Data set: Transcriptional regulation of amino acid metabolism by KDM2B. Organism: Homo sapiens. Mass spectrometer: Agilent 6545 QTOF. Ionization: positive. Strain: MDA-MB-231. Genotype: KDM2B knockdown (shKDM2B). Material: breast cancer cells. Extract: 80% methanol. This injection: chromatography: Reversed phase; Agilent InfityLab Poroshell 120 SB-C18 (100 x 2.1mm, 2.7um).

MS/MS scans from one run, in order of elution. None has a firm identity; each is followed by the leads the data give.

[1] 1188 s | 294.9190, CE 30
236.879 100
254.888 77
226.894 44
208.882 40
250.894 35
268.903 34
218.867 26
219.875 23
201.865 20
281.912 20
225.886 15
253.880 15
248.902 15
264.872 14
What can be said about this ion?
Likely inorganic or metal-containing ion.

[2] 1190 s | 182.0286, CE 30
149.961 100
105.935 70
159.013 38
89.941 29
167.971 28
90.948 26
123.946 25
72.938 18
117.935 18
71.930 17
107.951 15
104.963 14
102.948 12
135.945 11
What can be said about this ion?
Likely inorganic or metal-containing ion.

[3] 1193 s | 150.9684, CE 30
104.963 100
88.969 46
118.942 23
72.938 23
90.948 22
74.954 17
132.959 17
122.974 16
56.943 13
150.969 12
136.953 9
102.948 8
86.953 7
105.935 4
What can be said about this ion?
Likely inorganic or metal-containing ion.

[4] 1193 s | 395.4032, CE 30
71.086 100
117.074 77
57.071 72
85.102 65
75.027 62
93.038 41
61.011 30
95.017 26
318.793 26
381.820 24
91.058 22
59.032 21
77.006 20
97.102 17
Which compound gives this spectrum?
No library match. Formula: undetermined. Small ions: 97.102 C7H13+, 85.102 C6H13+, 71.086 C5H11+.

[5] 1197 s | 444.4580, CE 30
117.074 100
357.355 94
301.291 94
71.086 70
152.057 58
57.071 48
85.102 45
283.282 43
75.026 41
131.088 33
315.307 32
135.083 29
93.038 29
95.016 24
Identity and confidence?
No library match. Formula: undetermined. Small ions: 85.102 C6H13+, 71.086 C5H11+.

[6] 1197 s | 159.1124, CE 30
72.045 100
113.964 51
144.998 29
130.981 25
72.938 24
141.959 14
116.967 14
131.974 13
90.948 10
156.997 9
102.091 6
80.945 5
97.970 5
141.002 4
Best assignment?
Ion C7H15N2O2+, likely [M+H]+ of C7H14N2O2; structure open.

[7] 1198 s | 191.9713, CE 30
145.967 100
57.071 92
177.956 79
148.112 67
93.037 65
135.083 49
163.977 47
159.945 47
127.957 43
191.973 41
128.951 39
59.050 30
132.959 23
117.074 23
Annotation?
Likely inorganic or metal-containing ion.

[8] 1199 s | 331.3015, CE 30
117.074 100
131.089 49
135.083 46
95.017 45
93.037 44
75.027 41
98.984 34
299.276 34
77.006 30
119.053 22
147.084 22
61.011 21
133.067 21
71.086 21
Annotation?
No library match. Formula: undetermined. Small ions: 71.086 C5H11+.

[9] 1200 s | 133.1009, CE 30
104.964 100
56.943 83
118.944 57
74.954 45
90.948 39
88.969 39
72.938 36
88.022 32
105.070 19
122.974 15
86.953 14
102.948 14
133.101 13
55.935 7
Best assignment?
Likely inorganic or metal-containing ion.

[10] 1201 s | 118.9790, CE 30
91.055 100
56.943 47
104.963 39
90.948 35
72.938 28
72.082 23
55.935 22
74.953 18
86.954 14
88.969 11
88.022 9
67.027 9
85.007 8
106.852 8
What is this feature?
Likely inorganic or metal-containing ion.

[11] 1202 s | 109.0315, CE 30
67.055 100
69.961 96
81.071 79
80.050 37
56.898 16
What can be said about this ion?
Ion formula probably C3H9O2S+. Much of the strong signal is not assigned to this ion.

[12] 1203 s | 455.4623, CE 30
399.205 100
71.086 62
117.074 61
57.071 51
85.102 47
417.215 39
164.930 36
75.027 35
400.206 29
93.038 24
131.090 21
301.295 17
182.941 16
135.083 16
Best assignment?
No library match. Formula: undetermined. Small ions: 85.102 C6H13+, 71.086 C5H11+.

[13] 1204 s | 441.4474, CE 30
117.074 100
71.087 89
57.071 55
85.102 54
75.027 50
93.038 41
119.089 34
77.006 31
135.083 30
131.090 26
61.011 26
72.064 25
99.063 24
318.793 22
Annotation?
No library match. Formula: undetermined. Small ions: 85.102 C6H13+.

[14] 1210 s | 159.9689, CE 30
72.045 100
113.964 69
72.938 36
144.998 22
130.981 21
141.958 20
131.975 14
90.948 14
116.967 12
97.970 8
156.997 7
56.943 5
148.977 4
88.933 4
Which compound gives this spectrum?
Likely inorganic or metal-containing ion. This scan alone may not settle the call.

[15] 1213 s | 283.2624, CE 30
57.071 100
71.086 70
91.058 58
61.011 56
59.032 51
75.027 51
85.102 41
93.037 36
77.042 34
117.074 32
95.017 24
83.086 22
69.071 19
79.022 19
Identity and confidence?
Composition C18H35O2+; not identified further. Much of the strong signal is not assigned to this ion.

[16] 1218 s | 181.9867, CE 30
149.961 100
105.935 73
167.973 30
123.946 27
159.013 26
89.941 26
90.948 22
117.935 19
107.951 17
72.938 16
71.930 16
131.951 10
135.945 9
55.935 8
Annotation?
Likely inorganic or metal-containing ion.

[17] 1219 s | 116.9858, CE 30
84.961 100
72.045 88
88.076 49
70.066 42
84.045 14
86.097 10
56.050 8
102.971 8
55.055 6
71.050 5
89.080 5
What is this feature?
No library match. Formula: undetermined. Neutral losses: CH4O to 84.961.

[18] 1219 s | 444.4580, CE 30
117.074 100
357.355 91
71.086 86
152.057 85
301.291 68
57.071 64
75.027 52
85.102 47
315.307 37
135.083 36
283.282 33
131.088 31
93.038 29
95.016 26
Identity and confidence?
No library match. Formula: undetermined. Small ions: 85.102 C6H13+, 71.086 C5H11+.

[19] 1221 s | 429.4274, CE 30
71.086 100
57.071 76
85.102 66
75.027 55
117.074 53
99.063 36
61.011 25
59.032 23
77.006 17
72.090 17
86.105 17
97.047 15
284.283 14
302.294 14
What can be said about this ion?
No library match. Formula: undetermined. Small ions: 85.102 C6H13+, 71.086 C5H11+.

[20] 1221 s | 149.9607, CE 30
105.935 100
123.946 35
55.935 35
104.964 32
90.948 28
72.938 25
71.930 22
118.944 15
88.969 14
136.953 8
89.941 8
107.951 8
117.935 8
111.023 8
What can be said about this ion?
Likely inorganic or metal-containing ion.

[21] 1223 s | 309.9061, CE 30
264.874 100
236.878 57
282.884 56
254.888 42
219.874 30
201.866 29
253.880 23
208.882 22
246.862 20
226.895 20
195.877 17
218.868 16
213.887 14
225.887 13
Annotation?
Likely inorganic or metal-containing ion.

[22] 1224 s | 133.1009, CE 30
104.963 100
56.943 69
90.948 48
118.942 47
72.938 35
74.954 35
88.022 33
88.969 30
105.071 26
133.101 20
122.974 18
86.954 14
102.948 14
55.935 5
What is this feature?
Likely inorganic or metal-containing ion.

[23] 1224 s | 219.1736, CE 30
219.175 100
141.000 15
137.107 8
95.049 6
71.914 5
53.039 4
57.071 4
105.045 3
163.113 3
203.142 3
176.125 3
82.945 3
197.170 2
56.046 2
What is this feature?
Ion formula probably C15H23O+. This spectrum alone may not be enough to confirm it.

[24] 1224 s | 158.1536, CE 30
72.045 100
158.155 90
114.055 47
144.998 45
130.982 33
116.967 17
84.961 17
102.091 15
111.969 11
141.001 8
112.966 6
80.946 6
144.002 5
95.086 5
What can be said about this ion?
Ion C9H20NO+, likely [M+H]+ of C9H19NO; structure open.

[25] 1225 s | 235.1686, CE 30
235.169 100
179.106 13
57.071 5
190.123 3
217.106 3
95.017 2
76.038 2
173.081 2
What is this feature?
Composition C15H23O2+; not identified further. This scan alone may not settle the call.

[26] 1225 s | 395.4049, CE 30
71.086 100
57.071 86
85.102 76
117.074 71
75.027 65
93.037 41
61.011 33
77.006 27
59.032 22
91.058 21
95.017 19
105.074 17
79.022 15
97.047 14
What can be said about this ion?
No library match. Formula: undetermined. Small ions: 85.102 C6H13+, 71.086 C5H11+.

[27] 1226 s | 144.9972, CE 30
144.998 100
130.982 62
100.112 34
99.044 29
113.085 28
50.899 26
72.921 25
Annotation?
Likely inorganic or metal-containing ion. This scan alone may not settle the call.

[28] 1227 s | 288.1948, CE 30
119.086 100 C9H11+
135.080 37 C9H11O+
107.050 19 C7H7O+
95.049 11 C6H7O+
226.895 11
264.871 8
69.071 7 C5H9+
274.855 6
208.882 6
111.117 6 C8H15+
120.090 5
233.892 5
220.790 5
75.911 4
What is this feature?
Ion formula probably C18H26NO2+. This spectrum alone may not be enough to confirm it.

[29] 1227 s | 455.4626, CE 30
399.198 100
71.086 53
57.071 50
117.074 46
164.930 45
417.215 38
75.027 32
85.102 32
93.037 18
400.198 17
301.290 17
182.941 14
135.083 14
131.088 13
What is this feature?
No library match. Formula: undetermined. Small ions: 85.102 C6H13+.
